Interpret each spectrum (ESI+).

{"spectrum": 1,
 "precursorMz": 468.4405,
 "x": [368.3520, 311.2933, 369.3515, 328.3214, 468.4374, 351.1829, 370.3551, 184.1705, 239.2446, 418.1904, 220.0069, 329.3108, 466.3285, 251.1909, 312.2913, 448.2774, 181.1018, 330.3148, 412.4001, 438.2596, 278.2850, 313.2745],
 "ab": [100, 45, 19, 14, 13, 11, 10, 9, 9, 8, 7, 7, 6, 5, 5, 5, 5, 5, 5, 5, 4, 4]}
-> The ion is C29H58NO3+. This scan alone may not settle the call. Confidence 0.96. RT 8.1 min.
Peaks:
- 278.2850: C19H36N+
- 311.2933: C20H39O2+
- 313.2745: C19H37O3+
- 328.3214: C20H42NO2+
- 368.3520: C23H46NO2+
- 369.3515: C27H45+
- 468.4374: C29H58NO3+ precursor

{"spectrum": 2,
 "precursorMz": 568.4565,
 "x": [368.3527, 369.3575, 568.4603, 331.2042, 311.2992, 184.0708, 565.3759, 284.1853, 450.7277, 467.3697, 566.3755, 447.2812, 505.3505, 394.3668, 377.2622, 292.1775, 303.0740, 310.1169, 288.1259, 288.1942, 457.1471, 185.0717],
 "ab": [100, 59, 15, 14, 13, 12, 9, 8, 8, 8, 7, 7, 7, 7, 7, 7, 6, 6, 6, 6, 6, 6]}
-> Tentative composition C33H62NO6+. Confidence 0.67. RT 8.2 min.
Peaks:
- 284.1853: C15H26NO4+
- 288.1942: C18H26NO2+
- 368.3527: C23H46NO2+
- 394.3668: C25H48NO2+
- 568.4603: C33H62NO6+ precursor

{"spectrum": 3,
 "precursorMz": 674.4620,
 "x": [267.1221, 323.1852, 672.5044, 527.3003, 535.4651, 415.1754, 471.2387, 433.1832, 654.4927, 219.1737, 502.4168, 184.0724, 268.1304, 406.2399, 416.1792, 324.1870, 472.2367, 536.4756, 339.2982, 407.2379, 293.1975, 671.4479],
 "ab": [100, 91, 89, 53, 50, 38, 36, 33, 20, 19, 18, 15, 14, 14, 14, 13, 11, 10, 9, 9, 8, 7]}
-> Tentative composition C39H64NO8+. This scan alone may not settle the call. RT 8.2 min.

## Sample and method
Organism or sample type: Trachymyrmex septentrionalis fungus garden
Acquired on: maXis
Extract: dichloromethane/methanol
Method: C18 reversed phase, ESI, maXis Q-TOF
Material: fungus garden
Dataset: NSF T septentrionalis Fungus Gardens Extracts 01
